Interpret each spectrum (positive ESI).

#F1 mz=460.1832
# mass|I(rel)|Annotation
125.0598|0.56|C7H9O2+
137.0597|0.58|C8H9O2+
141.0544|0.58|C7H9O3+
163.0755|0.58|C10H11O2+
187.0757|0.59|C12H11O2+
189.0910|0.59|C12H13O2+
201.0909|0.63|C13H13O2+
217.0857|0.76|C13H13O3+
231.1012|0.66|C14H15O3+
233.0806|0.58|C13H13O4+
239.1065|0.60|C16H15O2+
243.1011|0.66|C15H15O3+
247.0959|0.58|C14H15O4+
271.0962|0.71|
273.1118|0.62|
303.1224|0.57|C17H19O5+ (loss of C3H11NO6)
347.1112|0.66|C18H19O7+ (loss of C2H11NO4)
379.1383|0.68|C19H23O8+ (loss of CH7NO3)
393.1171|0.70|C19H21O9+ (loss of CH9NO2)
423.1647|0.59|
425.1436|1.00|C20H25O10+ (loss of H2O + NH3)
458.2196|0.74|
ID: Ion formula probably C20H30NO11+. RT 325 s.

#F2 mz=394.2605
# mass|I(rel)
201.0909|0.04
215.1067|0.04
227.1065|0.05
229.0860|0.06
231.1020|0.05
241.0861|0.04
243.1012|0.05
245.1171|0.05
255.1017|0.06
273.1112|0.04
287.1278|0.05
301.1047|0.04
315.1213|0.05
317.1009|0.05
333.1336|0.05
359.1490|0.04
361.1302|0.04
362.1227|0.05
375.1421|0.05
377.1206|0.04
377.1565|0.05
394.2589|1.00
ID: Ion formula probably C22H36NO5+. RT 325 s.

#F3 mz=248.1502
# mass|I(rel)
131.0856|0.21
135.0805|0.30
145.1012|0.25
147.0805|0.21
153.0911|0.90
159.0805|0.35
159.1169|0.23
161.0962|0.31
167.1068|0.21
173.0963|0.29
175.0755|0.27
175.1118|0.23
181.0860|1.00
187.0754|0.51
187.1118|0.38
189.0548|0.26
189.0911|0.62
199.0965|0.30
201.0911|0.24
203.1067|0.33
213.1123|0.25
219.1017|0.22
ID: Likely formula C11H18O5 ([M+NH4]+, ion C11H22NO5+). RT 326 s.

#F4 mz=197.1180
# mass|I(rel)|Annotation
93.0704|0.15|C7H9+ (loss of C4H8O3)
107.0859|0.19|C8H11+ (loss of C3H6O3)
109.0651|0.19|C7H9O+ (loss of C4H8O2)
109.1015|0.14|C8H13+ (loss of C3H4O3)
121.0650|0.21|C8H9O+ (loss of C3H8O2)
123.0806|0.26|C8H11O+ (loss of C3H6O2)
133.1013|0.15|C10H13+ (loss of CH2O2 + H2O)
135.1169|0.21|C10H15+ (loss of CH2O3)
136.0757|0.22|
137.0598|0.26|C8H9O2+ (loss of C3H8O)
137.0961|0.35|C9H13O+ (loss of C2H4O2)
138.0914|0.29|
139.0754|0.16|C8H11O2+ (loss of C3H6O)
151.0754|0.16|C9H11O2+ (loss of C2H6O)
151.1118|0.15|C10H15O+ (loss of CH2O2)
161.0960|0.16|C11H13O+ (loss of 2 H2O)
169.1012|0.20|
179.0705|0.14|
179.1067|1.00|C11H15O2+ (loss of H2O)
195.1017|0.15|
195.1169|0.15|
197.1174|0.82|precursor
ID: Ion formula C11H17O3+; adduct and structure open. This scan alone may not settle the call. RT 328 s.

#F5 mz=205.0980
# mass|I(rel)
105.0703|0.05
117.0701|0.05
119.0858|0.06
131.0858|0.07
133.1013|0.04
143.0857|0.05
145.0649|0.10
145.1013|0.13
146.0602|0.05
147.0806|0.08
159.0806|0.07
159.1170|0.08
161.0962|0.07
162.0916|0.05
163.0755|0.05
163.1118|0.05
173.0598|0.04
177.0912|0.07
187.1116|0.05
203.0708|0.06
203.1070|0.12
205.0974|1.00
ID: Likely formula C11H12N2O2 ([M+H]+, ion C11H13N2O2+). RT 330 s.

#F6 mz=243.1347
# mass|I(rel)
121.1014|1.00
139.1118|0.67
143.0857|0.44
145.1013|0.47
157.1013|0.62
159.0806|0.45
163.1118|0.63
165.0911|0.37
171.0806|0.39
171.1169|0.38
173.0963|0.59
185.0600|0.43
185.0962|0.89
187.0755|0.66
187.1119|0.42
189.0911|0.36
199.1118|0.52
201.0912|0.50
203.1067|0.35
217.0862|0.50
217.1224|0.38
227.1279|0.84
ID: Fragments with one fitting formula: 171.1169 C13H15+, 145.1013 C11H13+, 121.1014 C9H13+. Formula: undetermined. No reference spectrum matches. RT 331 s.

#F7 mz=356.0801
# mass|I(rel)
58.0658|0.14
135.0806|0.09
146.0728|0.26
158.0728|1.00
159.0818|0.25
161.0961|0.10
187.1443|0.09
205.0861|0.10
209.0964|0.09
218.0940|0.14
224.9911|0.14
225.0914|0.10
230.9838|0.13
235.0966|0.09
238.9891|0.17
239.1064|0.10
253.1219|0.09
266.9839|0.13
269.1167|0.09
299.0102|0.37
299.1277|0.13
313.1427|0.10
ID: Fragments with one fitting formula: 58.0658 C3H8N+. Formula candidates: C18H15ClN3O3+ (score 0.21, explains 87%). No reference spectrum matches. RT 333 s.

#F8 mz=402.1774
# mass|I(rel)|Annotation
173.0961|0.44|C12H13O+
187.0758|0.53|C12H11O2+
197.0961|0.44|C14H13O+
201.0907|0.49|C13H13O2+
213.0910|0.48|C14H13O2+ (loss of C4H15NO7)
217.0860|0.43|C13H13O3+ (loss of C5H15NO6)
225.0903|0.54|C15H13O2+ (loss of C3H15NO7)
231.1015|0.53|
239.1059|0.46|C16H15O2+ (loss of C2H13NO7)
243.1017|0.43|C15H15O3+ (loss of C3H13NO6)
245.1151|0.58|
255.1010|0.59|C16H15O3+ (loss of C2H13NO6)
267.1006|0.46|C17H15O3+ (loss of CH13NO6)
269.1172|0.51|C17H17O3+ (loss of CH11NO6)
289.1068|0.53|C16H17O5+ (loss of C2H11NO4)
297.1118|0.48|
307.1170|0.47|C16H19O6+ (loss of C2H9NO3)
335.1121|0.67|C17H19O7+ (loss of CH9NO2)
353.1221|0.57|C17H21O8+ (loss of CH7NO)
367.1374|0.72|C18H23O8+ (loss of H2O + NH3)
400.1890|0.66|
400.2500|1.00|
ID: Ion formula probably C18H28NO9+. RT 335 s.

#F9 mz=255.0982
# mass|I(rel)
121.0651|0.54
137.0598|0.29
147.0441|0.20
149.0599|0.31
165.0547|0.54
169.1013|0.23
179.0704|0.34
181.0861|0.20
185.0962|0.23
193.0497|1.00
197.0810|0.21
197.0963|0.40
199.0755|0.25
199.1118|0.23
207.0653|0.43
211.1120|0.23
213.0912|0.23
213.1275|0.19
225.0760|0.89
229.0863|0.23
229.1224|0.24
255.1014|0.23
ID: Ion formula probably C11H15N2O5+. RT 337 s.

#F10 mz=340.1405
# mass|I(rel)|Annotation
164.0707|0.24|C9H10NO2+ (loss of C7H12O5)
164.1072|0.14|C10H14NO+ (loss of C6H8O6)
173.0963|0.14|C12H13O+ (loss of C4H9NO6)
189.0912|0.15|C12H13O2+ (loss of C4H9NO5)
192.1021|0.14|C11H14NO2+ (loss of C5H8O5)
196.0970|0.18|C10H14NO3+ (loss of C6H8O4)
203.1071|0.14|C13H15O2+ (loss of C3H7NO5)
205.0862|0.14|C12H13O3+ (loss of C4H9NO4)
217.0856|0.14|C13H13O3+ (loss of C3H9NO4)
219.1018|0.19|C13H15O3+ (loss of C3H7NO4)
220.0968|0.17|C12H14NO3+ (loss of C4H8O4)
248.0910|0.15|C13H14NO4+ (loss of C3H8O3)
261.1122|0.17|C15H17O4+ (loss of CH5NO3)
279.1223|0.17|C15H19O5+ (loss of CH3NO2)
280.1173|0.14|C14H18NO5+ (loss of C2H4O2)
307.1175|0.16|
308.1129|1.00|C15H18NO6+ (loss of CH4O)
309.1152|0.19|
322.1273|0.16|C16H20NO6+ (loss of H2O)
338.2324|0.43|
338.2682|0.24|
340.1391|0.22|precursor
ID: Ion formula probably C16H22NO7+. RT 339 s.

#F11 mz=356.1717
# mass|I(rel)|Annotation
59.0499|0.59|C3H7O+
147.1017|0.69|C7H15O3+
191.1068|0.57|C12H15O2+ (loss of C5H11NO5)
201.0912|0.67|
217.0861|0.80|
219.1017|0.66|C13H15O3+ (loss of C4H11NO4)
231.1015|0.64|C14H15O3+ (loss of C3H11NO4)
245.0808|0.61|C14H13O4+ (loss of C3H13NO3)
261.1123|0.65|C15H17O4+ (loss of C2H9NO3)
263.0916|0.57|C14H15O5+ (loss of C3H11NO2)
269.1169|0.58|
277.1072|0.84|C15H17O5+ (loss of C2H9NO2)
279.1226|0.57|C15H19O5+ (loss of C2H7NO2)
295.1174|0.61|C15H19O6+ (loss of C2H7NO)
295.1347|0.60|
297.1118|0.69|
305.1013|0.57|
321.1330|0.59|C17H21O6+ (loss of H2O + NH3)
324.1445|0.73|C16H22NO6+ (loss of CH4O)
339.1415|0.83|
354.2273|1.00|
356.1693|0.86|precursor
ID: Ion formula probably C17H26NO7+. RT 340 s.

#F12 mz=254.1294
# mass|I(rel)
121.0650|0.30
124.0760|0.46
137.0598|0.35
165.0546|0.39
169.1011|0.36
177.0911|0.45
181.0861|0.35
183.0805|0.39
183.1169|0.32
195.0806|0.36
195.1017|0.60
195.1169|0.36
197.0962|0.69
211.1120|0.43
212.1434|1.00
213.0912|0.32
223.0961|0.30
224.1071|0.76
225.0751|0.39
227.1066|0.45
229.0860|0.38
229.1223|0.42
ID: Fragments with one fitting formula: 169.1011 C13H13+. Formula: undetermined. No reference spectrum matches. RT 341 s.

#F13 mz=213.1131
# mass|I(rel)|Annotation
107.0859|0.30|C8H11+ (loss of C3H6O4)
123.0807|0.28|C8H11O+ (loss of C3H6O3)
125.0963|0.38|C8H13O+ (loss of C3H4O3)
135.0805|0.23|C9H11O+ (loss of C2H6O3)
137.0962|0.28|C9H13O+ (loss of C2H4O3)
139.0390|0.18|C7H7O3+ (loss of C4H10O)
143.0857|0.15|
151.0755|0.41|C9H11O2+ (loss of C2H6O2)
153.0547|0.23|C8H9O3+ (loss of C3H8O)
153.0911|1.00|C9H13O2+ (loss of C2H4O2)
155.0857|0.18|
157.1013|0.24|
165.0911|0.38|C10H13O2+ (loss of CH4O2)
169.1014|0.21|
170.1540|0.16|
171.0806|0.15|
181.0497|0.19|
181.0860|0.25|C10H13O3+ (loss of CH4O)
185.0963|0.43|
187.0755|0.15|
211.1121|0.38|
213.1125|0.18|precursor
ID: Ion formula probably C11H17O4+. RT 343 s.
Ranked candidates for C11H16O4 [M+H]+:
- 0.19 1-O-Methyljatamanin D, C=C1C2OC(OC)C3C1CC(O)C3(C)O2
- 0.05 methyl 2,3,5-trimethyl-4,6-dioxocyclohexane-1-carboxylate, COC(=O)C1C(=O)C(C)C(=O)C(C)C1C
- 0.76 something else

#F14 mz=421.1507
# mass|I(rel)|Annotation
201.0911|0.15|C13H13O2+
227.1068|0.19|C15H15O2+ (loss of C6H10O7)
241.1223|0.17|C16H17O2+ (loss of C5H8O7)
255.1014|0.19|C16H15O3+ (loss of C5H10O6)
257.1169|0.16|C16H17O3+ (loss of C5H8O6)
271.0963|0.15|C16H15O4+ (loss of C5H10O5)
273.1120|0.15|C16H17O4+ (loss of C5H8O5)
283.0965|0.16|C17H15O4+ (loss of C4H10O5)
285.1118|0.15|C17H17O4+ (loss of C4H8O5)
287.1275|0.15|C17H19O4+ (loss of C4H6O5)
299.1284|0.17|C18H19O4+ (loss of C3H6O5)
301.1069|0.16|C17H17O5+ (loss of C4H8O4)
315.1221|0.20|C18H19O5+ (loss of C3H6O4)
327.1232|0.19|C19H19O5+ (loss of C2H6O4)
343.1167|0.18|C19H19O6+ (loss of C2H6O3)
345.1312|0.17|
361.1256|0.15|
389.1245|0.15|C20H21O8+ (loss of CH4O)
403.1364|0.15|
405.1543|0.19|
419.2175|0.16|
421.1480|1.00|precursor
ID: Likely formula C21H24O9 ([M+H]+, ion C21H25O9+). RT 348 s.

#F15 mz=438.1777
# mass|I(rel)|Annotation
227.1068|0.46|C15H15O2+
239.1064|0.49|C16H15O2+ (loss of C5H13NO7)
243.1014|0.39|C15H15O3+ (loss of C6H13NO6)
255.1014|0.44|C16H15O3+ (loss of C5H13NO6)
257.1172|0.53|C16H17O3+ (loss of C5H11NO6)
285.1125|0.43|C17H17O4+ (loss of C4H11NO5)
299.1265|0.52|
301.1069|0.42|C17H17O5+ (loss of C4H11NO4)
315.1222|0.48|C18H19O5+ (loss of C3H9NO4)
327.1226|0.45|C19H19O5+ (loss of C2H9NO4)
345.1304|0.40|
359.1126|0.41|C19H19O7+ (loss of C2H9NO2)
359.1483|0.48|C20H23O6+ (loss of CH5NO3)
361.1266|0.47|
375.1429|0.41|C20H23O7+ (loss of CH5NO2)
389.1232|0.38|C20H21O8+ (loss of CH7NO)
405.1202|0.41|
405.1572|0.54|
406.1498|0.64|C20H24NO8+ (loss of CH4O)
420.1670|0.47|C21H26NO8+ (loss of H2O)
421.1497|0.60|C21H25O9+ (loss of NH3)
438.1765|1.00|precursor
ID: Ion formula probably C21H28NO9+. RT 349 s.

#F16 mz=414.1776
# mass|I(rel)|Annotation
187.0757|0.59|C12H11O2+
189.0912|0.66|C12H13O2+
217.0863|0.56|C13H13O3+ (loss of C6H15NO6)
229.0862|0.61|
231.1016|0.66|C14H15O3+ (loss of C5H13NO6)
243.1014|0.59|
257.1171|0.59|C16H17O3+ (loss of C3H11NO6)
259.0964|0.67|
273.1118|0.66|C16H17O4+ (loss of C3H11NO5)
275.0906|0.59|
275.1277|0.60|C16H19O4+ (loss of C3H9NO5)
287.0916|0.59|C16H15O5+ (loss of C3H13NO4)
305.1007|0.62|
317.1382|0.57|C18H21O5+ (loss of CH7NO4)
319.1169|1.00|C17H19O6+ (loss of C2H9NO3)
322.1287|0.64|C16H20NO6+ (loss of C3H8O3)
337.1263|0.76|
347.1119|0.78|C18H19O7+ (loss of CH9NO2)
354.1559|0.67|C17H24NO7+ (loss of C2H4O2)
365.1219|0.91|C18H21O8+ (loss of CH7NO)
379.1387|0.85|C19H23O8+ (loss of H2O + NH3)
397.1483|0.73|C19H25O9+ (loss of NH3)
ID: Ion formula probably C19H28NO9+. RT 354 s.

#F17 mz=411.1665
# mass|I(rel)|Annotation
138.0914|0.64|
189.0910|0.51|C12H13O2+
215.1071|0.59|C14H15O2+ (loss of C6H12O7)
227.1065|0.50|C15H15O2+ (loss of C5H12O7)
229.0862|0.50|C14H13O3+ (loss of C6H14O6)
229.1227|0.53|C15H17O2+ (loss of C5H10O7)
231.1016|0.49|C14H15O3+ (loss of C6H12O6)
243.1018|0.50|C15H15O3+ (loss of C5H12O6)
245.1173|0.54|C15H17O3+ (loss of C5H10O6)
247.0967|0.47|C14H15O4+ (loss of C6H12O5)
273.1122|0.78|C16H17O4+ (loss of C4H10O5)
301.1064|0.50|C17H17O5+ (loss of C3H10O4)
315.1234|0.58|C18H19O5+ (loss of C2H8O4)
317.1380|0.51|C18H21O5+ (loss of C2H6O4)
333.1325|0.65|C18H21O6+ (loss of C2H6O3)
335.1115|0.51|C17H19O7+ (loss of C3H8O2)
343.1172|0.51|C19H19O6+ (loss of CH8O3)
361.1277|0.56|C19H21O7+ (loss of CH6O2)
375.1442|0.52|C20H23O7+ (loss of 2 H2O)
377.1589|0.86|
378.1544|1.00|
393.1547|0.88|C20H25O8+ (loss of H2O)
ID: Likely formula C20H26O9 ([M+H]+, ion C20H27O9+). RT 358 s.

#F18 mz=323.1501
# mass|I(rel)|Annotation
88.0399|0.66|
159.0804|0.39|C11H11O+ (loss of C6H12O5)
173.0962|0.39|C12H13O+ (loss of C5H10O5)
175.0755|0.33|C11H11O2+ (loss of C6H12O4)
187.0755|0.35|C12H11O2+ (loss of C5H12O4)
189.0912|0.40|C12H13O2+ (loss of C5H10O4)
191.1067|0.31|C12H15O2+ (loss of C5H8O4)
201.0911|0.40|C13H13O2+ (loss of C4H10O4)
203.0706|0.39|C12H11O3+ (loss of C5H12O3)
203.1067|0.46|C13H15O2+ (loss of C4H8O4)
205.0863|0.33|C12H13O3+ (loss of C5H10O3)
217.0863|0.40|C13H13O3+ (loss of C4H10O3)
217.1224|0.37|C14H17O2+ (loss of C3H6O4)
219.1019|0.40|C13H15O3+ (loss of C4H8O3)
231.1018|0.35|C14H15O3+ (loss of C3H8O3)
245.0810|0.35|C14H13O4+ (loss of C3H10O2)
245.1172|0.49|C15H17O3+ (loss of C2H6O3)
247.0968|0.33|C14H15O4+ (loss of C3H8O2)
263.0913|0.37|C14H15O5+ (loss of C3H8O)
263.1278|0.42|C15H19O4+ (loss of C2H4O2)
291.1206|0.35|
323.1482|1.00|precursor
ID: Likely formula C17H22O6 ([M+H]+, ion C17H23O6+). RT 368 s.

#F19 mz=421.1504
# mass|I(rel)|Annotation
213.0915|0.14|C14H13O2+
227.1068|0.14|C15H15O2+ (loss of C6H10O7)
243.1011|0.13|C15H15O3+ (loss of C6H10O6)
255.1016|0.14|C16H15O3+ (loss of C5H10O6)
257.1175|0.16|C16H17O3+ (loss of C5H8O6)
283.0967|0.14|C17H15O4+ (loss of C4H10O5)
285.1115|0.14|C17H17O4+ (loss of C4H8O5)
297.1130|0.15|C18H17O4+ (loss of C3H8O5)
299.1277|0.13|C18H19O4+ (loss of C3H6O5)
301.1060|0.14|C17H17O5+ (loss of C4H8O4)
315.1205|0.15|
343.1168|0.16|C19H19O6+ (loss of C2H6O3)
343.1538|0.13|C20H23O5+ (loss of CH2O4)
345.1328|0.16|C19H21O6+ (loss of C2H4O3)
359.1479|0.13|C20H23O6+ (loss of CH2O3)
361.1261|0.17|
389.1219|0.15|C20H21O8+ (loss of CH4O)
403.1383|0.15|C21H23O8+ (loss of H2O)
403.1745|0.13|
405.1547|0.14|
419.1701|0.13|
421.1479|1.00|precursor
ID: Likely formula C21H24O9 ([M+H]+, ion C21H25O9+). RT 371 s.

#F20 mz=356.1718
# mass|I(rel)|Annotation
173.0964|0.44|C12H13O+ (loss of C5H13NO6)
175.0757|0.43|C11H11O2+ (loss of C6H15NO5)
193.0860|0.43|C11H13O3+ (loss of C6H13NO4)
201.0913|0.48|
203.0704|0.44|
203.1067|0.57|C13H15O2+ (loss of C4H11NO5)
217.0862|0.60|
219.1020|0.49|C13H15O3+ (loss of C4H11NO4)
235.0967|0.47|C13H15O4+ (loss of C4H11NO3)
251.1071|0.49|
261.1122|0.44|C15H17O4+ (loss of C2H9NO3)
263.0914|0.59|C14H15O5+ (loss of C3H11NO2)
277.1073|0.52|C15H17O5+ (loss of C2H9NO2)
279.1227|0.57|C15H19O5+ (loss of C2H7NO2)
283.1333|0.45|
295.1336|0.54|
297.1129|0.54|
307.1174|0.54|C16H19O6+ (loss of CH7NO)
323.1123|0.50|
324.1440|1.00|C16H22NO6+ (loss of CH4O)
339.1441|0.56|C17H23O7+ (loss of NH3)
354.2639|0.60|
ID: Ion formula probably C17H26NO7+. RT 373 s.

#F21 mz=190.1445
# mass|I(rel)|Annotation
95.0860|1.00|C7H11+ (loss of C2H9NO3)
96.0894|0.07|
105.0703|0.04|
117.0702|0.03|
119.0858|0.04|
123.0807|0.23|C8H11O+ (loss of CH9NO2)
129.0701|0.04|
131.0857|0.08|
133.1012|0.04|
135.0805|0.04|
141.0911|0.23|C8H13O2+ (loss of CH7NO)
143.0856|0.03|
145.1012|0.07|
147.0805|0.04|
149.0234|0.04|
159.1016|0.18|C8H15O3+ (loss of CH5N)
161.0598|0.04|
161.0962|0.08|
163.0754|0.06|
163.1117|0.03|
173.1173|0.08|C9H17O3+ (loss of NH3)
ID: Likely formula C9H16O3 ([M+NH4]+, ion C9H20NO3+). RT 375 s.

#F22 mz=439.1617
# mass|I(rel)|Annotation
189.0915|0.29|C12H13O2+
241.0860|0.32|C15H13O3+ (loss of C6H14O7)
257.1165|0.30|C16H17O3+ (loss of C5H10O7)
273.1118|0.35|C16H17O4+ (loss of C5H10O6)
283.1325|0.36|C18H19O3+ (loss of C3H8O7)
285.1115|0.30|C17H17O4+ (loss of C4H10O6)
299.1277|0.32|C18H19O4+ (loss of C3H8O6)
301.1068|0.31|C17H17O5+ (loss of C4H10O5)
315.1222|0.29|C18H19O5+ (loss of C3H8O5)
327.1233|0.31|C19H19O5+ (loss of C2H8O5)
329.1019|0.29|C18H17O6+ (loss of C3H10O4)
331.1177|0.32|C18H19O6+ (loss of C3H8O4)
377.1594|0.29|C20H25O7+ (loss of CH2O3)
391.1386|0.29|C20H23O8+ (loss of CH4O2)
403.1756|0.33|
405.1555|0.38|
406.1494|0.36|
421.1502|0.36|C21H25O9+ (loss of H2O)
423.1648|0.29|
437.1416|0.43|
437.1742|0.39|
439.1579|1.00|precursor
ID: Ion formula probably C21H27O10+. RT 377 s.

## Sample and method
Listed for the study as a whole: Synechococcus, environmental samples
MS platform: Q Exactive HF-X
Preparation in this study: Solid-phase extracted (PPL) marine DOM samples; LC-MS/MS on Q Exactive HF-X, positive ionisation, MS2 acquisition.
Method: positive mode, MS2, Q Exactive HF-X
Project: DOM Interlab-LCMS 2021 - lab 18
